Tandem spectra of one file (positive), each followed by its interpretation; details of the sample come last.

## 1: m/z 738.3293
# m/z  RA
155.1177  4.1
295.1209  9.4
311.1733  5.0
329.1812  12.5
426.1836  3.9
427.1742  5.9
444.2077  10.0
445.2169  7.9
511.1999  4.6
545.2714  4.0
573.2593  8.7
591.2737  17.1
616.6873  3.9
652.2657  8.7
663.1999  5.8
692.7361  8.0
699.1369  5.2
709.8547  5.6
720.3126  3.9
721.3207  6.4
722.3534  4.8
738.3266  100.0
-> Mass differences fit H2O to 720.3126. Small ions: 155.1177 C8H15N2O+. Retention 5.4 min.

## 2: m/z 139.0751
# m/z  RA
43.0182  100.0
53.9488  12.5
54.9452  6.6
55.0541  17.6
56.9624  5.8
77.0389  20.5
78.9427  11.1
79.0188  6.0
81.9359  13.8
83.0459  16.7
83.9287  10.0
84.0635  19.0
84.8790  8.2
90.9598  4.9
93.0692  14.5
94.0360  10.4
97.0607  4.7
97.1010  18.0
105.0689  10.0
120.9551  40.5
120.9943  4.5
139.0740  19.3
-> Ion C8H11O2+, likely [M+H]+ of C8H10O2; structure open. (p = 0.76). Retention 5.5 min.
Assigned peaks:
- 139.0740 C8H11O2+ (precursor)
- 93.0692 C7H9+ loss of CH2O2
- 77.0389 C6H5+ loss of C2H6O2
- 55.0541 C4H7+ loss of C4H4O2
- 43.0182 C2H3O+ loss of C6H8O

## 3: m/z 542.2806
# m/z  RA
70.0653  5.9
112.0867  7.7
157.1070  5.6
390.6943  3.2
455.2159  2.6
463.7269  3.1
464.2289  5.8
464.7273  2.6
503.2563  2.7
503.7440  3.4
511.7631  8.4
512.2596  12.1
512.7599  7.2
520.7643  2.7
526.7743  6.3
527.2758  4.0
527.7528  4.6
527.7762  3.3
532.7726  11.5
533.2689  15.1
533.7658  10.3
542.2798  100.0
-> Mass differences fit C6H6 to 464.2289. Small ions: 70.0653 C4H8N+. Retention 5.3 min.

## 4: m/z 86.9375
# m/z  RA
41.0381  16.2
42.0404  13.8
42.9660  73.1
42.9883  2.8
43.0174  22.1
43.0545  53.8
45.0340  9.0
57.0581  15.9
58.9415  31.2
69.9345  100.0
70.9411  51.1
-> Mass differences fit CO to 58.9415. Retention 5.3 min.

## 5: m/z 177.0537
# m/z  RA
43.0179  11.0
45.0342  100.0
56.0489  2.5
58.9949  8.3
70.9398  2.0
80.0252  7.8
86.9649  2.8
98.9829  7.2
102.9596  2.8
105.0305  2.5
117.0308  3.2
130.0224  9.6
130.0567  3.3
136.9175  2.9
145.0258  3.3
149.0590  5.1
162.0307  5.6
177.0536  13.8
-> Candidate ion formulas, none certain: C10H9O3+ (score 0.85, explains 43%). Assuming C10H9O3+: main product ions: 149.0590 C9H9O2+, 45.0342 C2H5O+, 43.0179 C2H3O+. Retention 5.1 min.

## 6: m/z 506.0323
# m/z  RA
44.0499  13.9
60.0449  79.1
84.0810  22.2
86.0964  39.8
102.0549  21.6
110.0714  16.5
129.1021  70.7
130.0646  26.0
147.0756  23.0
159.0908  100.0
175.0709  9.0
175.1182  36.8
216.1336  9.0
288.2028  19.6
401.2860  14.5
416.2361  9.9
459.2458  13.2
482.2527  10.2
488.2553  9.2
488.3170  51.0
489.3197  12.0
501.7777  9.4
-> Small ions: 130.0646 C9H8N+, 129.1021 C6H13N2O+, 102.0549 C4H8NO2+, 86.0964 C5H12N+, 84.0810 C5H10N+, 60.0449 C2H6NO+, 44.0499 C2H6N+. Retention 5.1 min.

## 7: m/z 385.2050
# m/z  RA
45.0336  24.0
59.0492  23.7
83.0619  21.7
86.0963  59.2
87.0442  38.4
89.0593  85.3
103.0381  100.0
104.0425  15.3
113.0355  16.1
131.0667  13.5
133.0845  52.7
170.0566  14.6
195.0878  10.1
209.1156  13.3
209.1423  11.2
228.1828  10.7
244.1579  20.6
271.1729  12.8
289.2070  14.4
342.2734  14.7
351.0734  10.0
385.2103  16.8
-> Small ions: 103.0381 C4H7O3+, 89.0593 C4H9O2+, 87.0442 C4H7O2+, 86.0963 C5H12N+, 59.0492 C3H7O+, 45.0336 C2H5O+. Retention 5.4 min.

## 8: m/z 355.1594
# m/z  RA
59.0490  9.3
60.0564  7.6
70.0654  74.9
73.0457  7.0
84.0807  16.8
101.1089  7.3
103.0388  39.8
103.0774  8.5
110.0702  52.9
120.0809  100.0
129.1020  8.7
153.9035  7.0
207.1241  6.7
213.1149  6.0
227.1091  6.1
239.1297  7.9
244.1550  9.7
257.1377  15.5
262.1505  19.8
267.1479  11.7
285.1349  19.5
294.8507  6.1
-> Small ions: 120.0809 C8H10N+, 103.0388 C4H7O3+, 84.0807 C5H10N+, 70.0654 C4H8N+, 59.0490 C3H7O+. Retention 5.1 min.

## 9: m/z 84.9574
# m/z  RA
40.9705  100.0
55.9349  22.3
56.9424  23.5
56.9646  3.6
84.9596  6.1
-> Reads as inorganic or metal-containing ion. (p = 0.80). Retention 5.3 min.

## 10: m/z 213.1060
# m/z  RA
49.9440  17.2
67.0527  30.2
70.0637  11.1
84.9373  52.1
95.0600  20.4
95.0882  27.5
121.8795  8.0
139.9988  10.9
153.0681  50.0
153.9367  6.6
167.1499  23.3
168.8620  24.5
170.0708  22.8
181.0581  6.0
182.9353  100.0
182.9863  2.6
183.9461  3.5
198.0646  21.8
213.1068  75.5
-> Small ions: 95.0600 C5H7N2+, 70.0637 C4H8N+. Retention 5.0 min.

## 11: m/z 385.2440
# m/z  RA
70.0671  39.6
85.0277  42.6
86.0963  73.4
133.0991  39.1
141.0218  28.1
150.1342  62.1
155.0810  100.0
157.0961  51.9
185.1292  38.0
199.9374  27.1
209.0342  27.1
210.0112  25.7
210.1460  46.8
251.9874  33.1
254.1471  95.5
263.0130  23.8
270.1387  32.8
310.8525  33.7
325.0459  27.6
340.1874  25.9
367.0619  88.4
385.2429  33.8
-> Ion formula probably C18H33N4O5+. This spectrum alone may not be enough to confirm it. Retention 5.3 min.

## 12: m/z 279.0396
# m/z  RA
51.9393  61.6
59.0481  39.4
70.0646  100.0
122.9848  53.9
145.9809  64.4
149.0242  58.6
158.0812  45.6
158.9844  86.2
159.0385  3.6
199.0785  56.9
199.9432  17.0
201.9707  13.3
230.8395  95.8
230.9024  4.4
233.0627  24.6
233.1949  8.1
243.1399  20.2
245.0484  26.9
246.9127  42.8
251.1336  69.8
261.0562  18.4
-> Small ions: 70.0646 C4H8N+, 59.0481 C3H7O+. Retention 4.9 min.

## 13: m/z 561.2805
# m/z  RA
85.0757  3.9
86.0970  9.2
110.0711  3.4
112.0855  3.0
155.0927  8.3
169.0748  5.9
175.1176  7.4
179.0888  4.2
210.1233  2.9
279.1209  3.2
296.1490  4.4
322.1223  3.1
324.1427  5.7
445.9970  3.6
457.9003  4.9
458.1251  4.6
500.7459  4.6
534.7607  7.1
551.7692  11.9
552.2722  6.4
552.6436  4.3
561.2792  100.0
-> Small ions: 86.0970 C5H12N+, 85.0757 C4H9N2+. Retention 5.4 min.

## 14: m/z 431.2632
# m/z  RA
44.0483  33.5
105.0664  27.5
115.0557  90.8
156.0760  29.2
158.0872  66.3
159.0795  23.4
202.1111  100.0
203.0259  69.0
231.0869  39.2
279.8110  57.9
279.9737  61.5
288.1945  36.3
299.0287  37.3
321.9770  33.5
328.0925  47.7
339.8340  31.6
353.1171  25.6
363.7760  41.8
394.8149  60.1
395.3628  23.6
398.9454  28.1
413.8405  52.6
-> Small ions: 44.0483 C2H6N+. Retention 5.5 min.

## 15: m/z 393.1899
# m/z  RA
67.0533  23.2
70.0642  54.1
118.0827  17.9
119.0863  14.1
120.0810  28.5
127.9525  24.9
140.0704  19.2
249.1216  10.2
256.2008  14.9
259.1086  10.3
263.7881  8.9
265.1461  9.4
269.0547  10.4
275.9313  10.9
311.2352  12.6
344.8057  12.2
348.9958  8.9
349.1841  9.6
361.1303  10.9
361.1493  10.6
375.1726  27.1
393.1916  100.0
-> Small ions: 140.0704 C7H10NO2+, 120.0810 C8H10N+, 70.0642 C4H8N+. Retention 5.2 min.

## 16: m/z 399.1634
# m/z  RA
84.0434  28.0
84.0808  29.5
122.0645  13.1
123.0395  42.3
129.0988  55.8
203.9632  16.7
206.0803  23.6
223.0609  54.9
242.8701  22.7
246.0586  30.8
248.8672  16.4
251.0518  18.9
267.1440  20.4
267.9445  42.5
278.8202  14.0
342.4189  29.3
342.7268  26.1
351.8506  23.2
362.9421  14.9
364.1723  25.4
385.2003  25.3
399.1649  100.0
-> Ion formula probably C18H24N4NaO5+. Retention 5.0 min.

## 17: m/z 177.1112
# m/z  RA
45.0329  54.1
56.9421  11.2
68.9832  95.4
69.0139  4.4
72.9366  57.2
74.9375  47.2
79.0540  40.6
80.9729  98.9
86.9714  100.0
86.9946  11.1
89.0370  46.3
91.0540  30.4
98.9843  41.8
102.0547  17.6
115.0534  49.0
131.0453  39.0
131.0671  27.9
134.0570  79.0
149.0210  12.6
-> Small ions: 102.0547 C4H8NO2+, 45.0329 C2H5O+. Retention 5.5 min.

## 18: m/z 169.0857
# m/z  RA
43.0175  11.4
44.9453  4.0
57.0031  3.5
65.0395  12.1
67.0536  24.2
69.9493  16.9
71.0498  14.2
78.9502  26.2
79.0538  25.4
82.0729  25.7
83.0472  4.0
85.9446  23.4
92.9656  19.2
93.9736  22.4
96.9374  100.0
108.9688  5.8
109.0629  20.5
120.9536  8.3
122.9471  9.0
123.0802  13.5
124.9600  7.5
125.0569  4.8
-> Ion C9H13O3+, likely [M+H]+ of C9H12O3; structure open. Some main peaks are unassigned, so the spectrum may be mixed. Retention 5.1 min.

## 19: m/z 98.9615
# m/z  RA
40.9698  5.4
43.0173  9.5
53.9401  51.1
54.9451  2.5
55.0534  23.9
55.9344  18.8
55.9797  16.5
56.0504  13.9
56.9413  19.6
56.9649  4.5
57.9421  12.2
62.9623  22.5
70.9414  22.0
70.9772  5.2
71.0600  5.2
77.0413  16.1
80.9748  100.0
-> Reads as inorganic or metal-containing ion. (p = 0.80). Retention 5.0 min.

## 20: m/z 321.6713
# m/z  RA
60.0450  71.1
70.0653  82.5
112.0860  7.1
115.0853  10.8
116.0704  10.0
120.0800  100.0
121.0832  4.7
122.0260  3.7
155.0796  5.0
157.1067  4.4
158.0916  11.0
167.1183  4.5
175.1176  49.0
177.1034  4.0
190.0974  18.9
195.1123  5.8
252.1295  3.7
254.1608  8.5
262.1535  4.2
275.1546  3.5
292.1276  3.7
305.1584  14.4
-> Small ions: 120.0800 C8H10N+, 116.0704 C5H10NO2+, 115.0853 C5H11N2O+, 70.0653 C4H8N+, 60.0450 C2H6NO+. Retention 5.3 min.

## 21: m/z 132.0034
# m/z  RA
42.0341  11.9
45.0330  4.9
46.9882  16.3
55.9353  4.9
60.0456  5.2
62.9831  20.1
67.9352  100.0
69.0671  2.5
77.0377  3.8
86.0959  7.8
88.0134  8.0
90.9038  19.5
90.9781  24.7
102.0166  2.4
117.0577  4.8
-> Reads as inorganic or metal-containing ion. (p = 0.80). Retention 5.1 min.

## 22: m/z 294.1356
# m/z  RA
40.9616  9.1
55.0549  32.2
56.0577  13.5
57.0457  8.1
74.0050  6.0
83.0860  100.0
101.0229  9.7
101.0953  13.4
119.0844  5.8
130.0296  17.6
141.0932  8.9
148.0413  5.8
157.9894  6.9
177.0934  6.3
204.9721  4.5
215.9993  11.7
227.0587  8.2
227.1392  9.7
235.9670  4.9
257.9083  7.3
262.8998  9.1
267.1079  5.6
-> Small ions: 119.0844 C9H11+, 101.0229 C4H5O3+, 83.0860 C6H11+, 55.0549 C4H7+. Retention 5.2 min.

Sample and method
Organism or sample type: Homo sapiens
Instrument: 6545 Q-TOF LC/MS
Study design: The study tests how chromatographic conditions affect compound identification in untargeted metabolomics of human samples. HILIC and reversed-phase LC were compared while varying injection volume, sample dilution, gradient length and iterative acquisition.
Dose: 5 uL injection
Method: reversed-phase LC
Study: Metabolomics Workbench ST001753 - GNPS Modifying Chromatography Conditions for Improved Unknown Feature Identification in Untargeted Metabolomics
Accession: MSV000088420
